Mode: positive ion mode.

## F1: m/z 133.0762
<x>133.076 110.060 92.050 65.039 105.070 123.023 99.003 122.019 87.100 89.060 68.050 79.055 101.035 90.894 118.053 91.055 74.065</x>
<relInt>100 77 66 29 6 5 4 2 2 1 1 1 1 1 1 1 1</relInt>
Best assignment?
Best ion formula, uncertain: C8H9N2+. Eluted at 3.1 min.
Peaks: m/z 133.076 C8H9N2+ precursor; m/z 92.050 C6H6N+; m/z 65.039 C5H5+
Chance of each structure for C8H10N2O [M+H-H2O]+: 3-Aminoacetanilide, CC(=O)Nc1cccc(N)c1, p=0.13; 4`-Aminoacetanilide, CC(=O)Nc1ccc(N)cc1, p=0.06; other, p=0.81

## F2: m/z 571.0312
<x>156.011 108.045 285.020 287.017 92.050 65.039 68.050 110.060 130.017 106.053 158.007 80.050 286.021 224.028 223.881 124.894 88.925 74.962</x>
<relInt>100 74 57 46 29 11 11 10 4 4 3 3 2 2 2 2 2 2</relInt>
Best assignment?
By mass alone: 110.060 C6H8NO+, 108.045 C6H6NO+, 92.050 C6H6N+, 68.050 C4H6N+, 65.039 C5H5+. Formula: undetermined. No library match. Eluted at 3.5 min.

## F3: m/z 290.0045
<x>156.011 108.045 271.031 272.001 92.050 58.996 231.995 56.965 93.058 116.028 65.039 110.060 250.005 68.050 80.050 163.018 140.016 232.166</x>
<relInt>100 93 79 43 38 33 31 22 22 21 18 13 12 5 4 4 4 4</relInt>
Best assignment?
By mass alone: 110.060 C6H8NO+, 108.045 C6H6NO+, 92.050 C6H6N+, 65.039 C5H5+. Formula: undetermined. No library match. Eluted at 3.1 min.

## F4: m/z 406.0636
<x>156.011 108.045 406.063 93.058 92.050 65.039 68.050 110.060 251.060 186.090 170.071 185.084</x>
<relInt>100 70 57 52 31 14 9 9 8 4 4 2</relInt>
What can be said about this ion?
[M+H]+ of C16H15N5O4S2; best candidate, uncertain: Nc1ccc(S(=O)(=O)Nc2ccc(S(=O)(=O)Nc3ncccn3)cc2)cc1. Class: Benzene and substituted derivatives. Eluted at 4.0 min.
Peaks: m/z 406.063 C16H16N5O4S2+ precursor; m/z 251.060 C10H11N4O2S+; m/z 156.011 C6H6NO2S+; m/z 110.060 C6H8NO+; m/z 108.045 C6H6NO+; m/z 93.058 C6H7N+•; m/z 92.050 C6H6N+; m/z 68.050 C4H6N+; m/z 65.039 C5H5+
Chance of each structure for C16H15N5O4S2 [M+H]+: Nc1ccc(S(=O)(=O)Nc2ccc(S(=O)(=O)Nc3ncccn3)cc2)cc1, p=0.56; other, p=0.44

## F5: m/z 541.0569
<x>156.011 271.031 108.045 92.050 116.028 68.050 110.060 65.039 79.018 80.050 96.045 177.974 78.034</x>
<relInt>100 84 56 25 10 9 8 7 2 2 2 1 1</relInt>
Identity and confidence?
The ion at 271.031 would be the monomer if this is a proton-bound dimer. By mass alone: 110.060 C6H8NO+, 108.045 C6H6NO+, 92.050 C6H6N+, 68.050 C4H6N+, 65.039 C5H5+. Formula: undetermined. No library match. Eluted at 3.1 min.

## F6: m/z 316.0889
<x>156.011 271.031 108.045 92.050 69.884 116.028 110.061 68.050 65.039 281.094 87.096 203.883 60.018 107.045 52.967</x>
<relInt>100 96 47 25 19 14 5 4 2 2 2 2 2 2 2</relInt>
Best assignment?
Neutral losses: C2H7N to 271.031. By mass alone: 108.045 C6H6NO+, 92.050 C6H6N+. Formula: undetermined. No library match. Eluted at 3.1 min.

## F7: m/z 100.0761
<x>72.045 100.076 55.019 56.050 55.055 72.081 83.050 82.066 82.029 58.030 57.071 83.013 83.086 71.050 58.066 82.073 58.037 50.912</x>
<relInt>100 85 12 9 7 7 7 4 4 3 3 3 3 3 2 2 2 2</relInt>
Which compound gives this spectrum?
C5H10NO+; most likely C5H9NO as [M+H]+. No structure assigned. Eluted at 0.2 min.
Peaks: m/z 100.076 C5H10NO+ precursor; m/z 83.050 C5H7O+; m/z 72.081 C4H10N+; m/z 72.045 C3H6NO+; m/z 56.050 C3H6N+; m/z 55.055 C4H7+; m/z 55.019 C3H3O+
Chance of each structure for C5H9NO [M+H]+: Butyl isocyanate, CCCCN=C=O, p=0.16; 4-ethylazetidin-2-one, CCC1CC(=O)N1, p=0.07; other, p=0.77

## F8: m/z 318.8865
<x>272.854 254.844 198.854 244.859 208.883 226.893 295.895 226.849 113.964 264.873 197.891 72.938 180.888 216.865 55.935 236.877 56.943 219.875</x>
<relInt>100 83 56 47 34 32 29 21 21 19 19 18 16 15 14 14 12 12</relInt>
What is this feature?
Likely inorganic or metal-containing ion. Eluted at 0.4 min.

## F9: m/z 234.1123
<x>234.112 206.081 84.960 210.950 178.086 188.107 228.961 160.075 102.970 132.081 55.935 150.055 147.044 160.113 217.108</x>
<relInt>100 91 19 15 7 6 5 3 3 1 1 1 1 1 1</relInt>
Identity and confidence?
Best ion formula, uncertain: C13H16NO3+. Eluted at 1.9 min.
Peaks: m/z 234.112 C13H16NO3+ precursor; m/z 206.081 C11H12NO3+; m/z 188.107 C12H14NO+; m/z 178.086 C10H12NO2+

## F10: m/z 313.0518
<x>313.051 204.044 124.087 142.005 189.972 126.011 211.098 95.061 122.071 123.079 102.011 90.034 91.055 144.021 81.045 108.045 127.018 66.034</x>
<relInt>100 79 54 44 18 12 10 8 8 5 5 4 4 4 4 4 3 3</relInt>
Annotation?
Composition C12H14ClN4O2S+; not identified further. Class: Benzene and substituted derivatives. Eluted at 4.0 min.
Peaks: m/z 313.051 C12H14ClN4O2S+ precursor; m/z 211.098 C12H11N4+; m/z 189.972 C6H5ClNO2S+; m/z 144.021 C6H7ClNO+; m/z 142.005 C6H5ClNO+; m/z 126.011 C6H5ClN+; m/z 124.087 C6H10N3+; m/z 122.071 C6H8N3+; m/z 108.045 C6H6NO+; m/z 102.011 C4H5ClN+; m/z 95.061 C5H7N2+; m/z 91.055 C7H7+; m/z 90.034 C6H4N+; m/z 81.045 C4H5N2+

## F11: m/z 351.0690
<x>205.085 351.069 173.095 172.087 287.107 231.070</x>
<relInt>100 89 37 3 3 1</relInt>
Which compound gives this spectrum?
Tentative formulas, best first: C14H16NaO9+ (score 0.31, explains 86%). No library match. Eluted at 3.3 min.

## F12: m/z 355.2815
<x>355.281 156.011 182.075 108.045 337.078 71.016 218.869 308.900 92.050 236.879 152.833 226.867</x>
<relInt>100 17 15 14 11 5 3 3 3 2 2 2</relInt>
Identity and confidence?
By mass alone: 108.045 C6H6NO+, 92.050 C6H6N+. Formula: undetermined. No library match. Eluted at 3.7 min.

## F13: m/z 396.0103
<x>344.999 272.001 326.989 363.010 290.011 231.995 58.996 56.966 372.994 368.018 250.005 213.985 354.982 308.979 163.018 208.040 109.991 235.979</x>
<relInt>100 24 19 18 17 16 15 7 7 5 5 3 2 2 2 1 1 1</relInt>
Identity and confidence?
Tentative formulas, best first: C15H11FN3O5S2+ (score 0.11, explains 88%). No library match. Eluted at 3.1 min.

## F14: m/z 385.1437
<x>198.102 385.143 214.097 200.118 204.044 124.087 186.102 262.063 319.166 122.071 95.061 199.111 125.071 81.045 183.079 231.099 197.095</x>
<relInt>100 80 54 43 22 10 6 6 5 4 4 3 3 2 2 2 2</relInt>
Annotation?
C18H21N6O2S+; most likely C18H20N6O2S as [M+H]+. No structure assigned. Class: Benzene and substituted derivatives. Eluted at 4.7 min.
Peaks: m/z 385.143 C18H21N6O2S+ precursor; m/z 319.166 C18H19N6+; m/z 214.097 C12H12N3O+; m/z 200.118 C12H14N3+; m/z 186.102 C11H12N3+; m/z 124.087 C6H10N3+; m/z 122.071 C6H8N3+
Chance of each structure for C18H20N6O2S [M+H]+: Cc1cc(C)nc(Nc2ccc(S(=O)(=O)Nc3nc(C)cc(C)n3)cc2)n1 (in silico), p=0.23; other, p=0.77

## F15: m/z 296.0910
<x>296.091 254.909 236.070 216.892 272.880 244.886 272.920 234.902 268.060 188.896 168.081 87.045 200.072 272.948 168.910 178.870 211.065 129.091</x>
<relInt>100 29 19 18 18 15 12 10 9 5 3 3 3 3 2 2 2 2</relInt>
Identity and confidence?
Neutral losses: C2H4 to 268.060, C2H4O2 to 236.070. By mass alone: 129.091 C7H13O2+, 87.045 C4H7O2+. Formula: undetermined. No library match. Eluted at 2.5 min.

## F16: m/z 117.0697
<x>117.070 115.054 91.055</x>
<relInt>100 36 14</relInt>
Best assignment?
Composition C9H9+; not identified further. Eluted at 4.7 min.

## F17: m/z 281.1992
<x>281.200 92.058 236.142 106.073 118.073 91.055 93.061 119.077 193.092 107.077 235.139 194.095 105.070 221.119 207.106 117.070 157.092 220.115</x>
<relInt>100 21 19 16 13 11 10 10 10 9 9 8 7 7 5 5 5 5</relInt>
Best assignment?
Neutral losses: C2H7N to 236.142. By mass alone: 117.070 C9H9+, 105.070 C8H9+, 91.055 C7H7+. Often a marker: 91.055 (benzyl or tropylium); isomers are possible. Formula: undetermined. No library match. Eluted at 4.7 min.

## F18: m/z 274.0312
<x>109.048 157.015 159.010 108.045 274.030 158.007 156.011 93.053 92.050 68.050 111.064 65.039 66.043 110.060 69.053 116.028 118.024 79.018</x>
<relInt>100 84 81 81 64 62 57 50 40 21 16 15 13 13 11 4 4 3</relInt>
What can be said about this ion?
Tentative formulas, best first: C9H12N3O3S2+ (score 0.64, explains 76%). Top candidate: [M+H]+ of C9H11N3O3S2. Assuming C9H12N3O3S2+: fragments: 157.015 C7H9S2+, 156.011 C6H6NO2S+, 116.028 C3H6N3S+, 110.060 C6H8NO+, 108.045 C6H6NO+, 92.050 C6H6N+, 68.050 C4H6N+, 65.039 C5H5+. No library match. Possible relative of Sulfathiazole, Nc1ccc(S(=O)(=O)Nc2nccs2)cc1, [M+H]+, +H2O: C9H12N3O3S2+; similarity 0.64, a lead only. Eluted at 3.1 min.

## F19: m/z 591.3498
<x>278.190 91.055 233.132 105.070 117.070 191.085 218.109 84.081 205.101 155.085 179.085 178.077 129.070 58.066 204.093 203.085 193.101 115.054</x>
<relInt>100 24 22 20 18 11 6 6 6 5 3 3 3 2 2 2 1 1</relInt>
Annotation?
By mass alone: 155.085 C12H11+, 117.070 C9H9+, 105.070 C8H9+, 91.055 C7H7+, 84.081 C5H10N+. Often a marker: 91.055 (benzyl or tropylium); isomers are possible. Formula: undetermined. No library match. Eluted at 4.7 min.

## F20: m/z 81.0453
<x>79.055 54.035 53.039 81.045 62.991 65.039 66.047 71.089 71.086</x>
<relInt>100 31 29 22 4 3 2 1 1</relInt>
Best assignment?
Neutral losses: HCN to 54.035. By mass alone: 54.035 C3H4N+, 53.039 C4H5+. Formula: undetermined. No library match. Eluted at 0.2 min.

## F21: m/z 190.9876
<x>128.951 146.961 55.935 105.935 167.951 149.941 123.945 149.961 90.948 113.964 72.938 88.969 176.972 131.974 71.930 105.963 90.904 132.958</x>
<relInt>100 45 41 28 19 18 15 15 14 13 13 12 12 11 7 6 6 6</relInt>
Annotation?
Likely inorganic or metal-containing ion. Eluted at 0.4 min.

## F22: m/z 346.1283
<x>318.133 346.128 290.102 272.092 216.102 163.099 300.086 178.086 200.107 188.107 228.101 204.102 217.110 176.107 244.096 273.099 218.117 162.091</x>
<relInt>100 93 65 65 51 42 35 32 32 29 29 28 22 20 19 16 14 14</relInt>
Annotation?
Composition C18H20NO6+; not identified further. Eluted at 4.7 min.
Peaks: m/z 346.128 C18H20NO6+ precursor; m/z 300.086 C16H14NO5+; m/z 290.102 C15H16NO5+; m/z 273.099 C15H15NO4+•; m/z 272.092 C15H14NO4+; m/z 244.096 C14H14NO3+; m/z 228.101 C14H14NO2+; m/z 218.117 C13H16NO2+; m/z 217.110 C13H15NO2+•; m/z 216.102 C13H14NO2+; m/z 204.102 C12H14NO2+; m/z 200.107 C13H14NO+; m/z 188.107 C12H14NO+; m/z 178.086 C10H12NO2+; m/z 176.107 C11H14NO+; m/z 163.099 C10H13NO+•; m/z 162.091 C10H12NO+

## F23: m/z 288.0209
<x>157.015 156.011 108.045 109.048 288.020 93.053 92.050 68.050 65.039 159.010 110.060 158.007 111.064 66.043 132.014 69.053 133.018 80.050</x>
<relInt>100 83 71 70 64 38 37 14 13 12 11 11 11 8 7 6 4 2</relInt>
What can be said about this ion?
Composition C10H11ClN3O3S+; not identified further. Eluted at 3.4 min.
Peaks: m/z 288.020 C10H11ClN3O3S+ precursor; m/z 159.010 C4H5N3O2S+•; m/z 156.011 C6H6NO2S+; m/z 110.060 C6H8NO+; m/z 108.045 C6H6NO+; m/z 92.050 C6H6N+; m/z 68.050 C4H6N+; m/z 65.039 C5H5+

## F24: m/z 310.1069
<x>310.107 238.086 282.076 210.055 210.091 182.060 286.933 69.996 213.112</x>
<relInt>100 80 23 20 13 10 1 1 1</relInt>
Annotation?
Best ion formula, uncertain: C18H16NO4+. Eluted at 3.0 min.
Peaks: m/z 310.107 C18H16NO4+ precursor; m/z 282.076 C16H12NO4+; m/z 238.086 C15H12NO2+; m/z 210.091 C14H12NO+; m/z 210.055 C13H8NO2+; m/z 182.060 C12H8NO+

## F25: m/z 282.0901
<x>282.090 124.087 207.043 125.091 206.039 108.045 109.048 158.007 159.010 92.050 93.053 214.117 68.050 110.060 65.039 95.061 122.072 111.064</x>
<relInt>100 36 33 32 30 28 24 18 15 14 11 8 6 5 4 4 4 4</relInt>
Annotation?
By mass alone: 124.087 C6H10N3+, 122.072 C6H8N3+, 110.060 C6H8NO+, 108.045 C6H6NO+, 95.061 C5H7N2+, 92.050 C6H6N+, 68.050 C4H6N+, 65.039 C5H5+. Formula: undetermined. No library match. Eluted at 3.0 min.

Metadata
Mass spectrometer: Q Exactive
Preparation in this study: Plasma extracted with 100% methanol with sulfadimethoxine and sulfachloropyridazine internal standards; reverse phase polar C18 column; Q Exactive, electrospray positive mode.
Run type: standard
Method: polar C18, positive mode, Q Exactive
Title: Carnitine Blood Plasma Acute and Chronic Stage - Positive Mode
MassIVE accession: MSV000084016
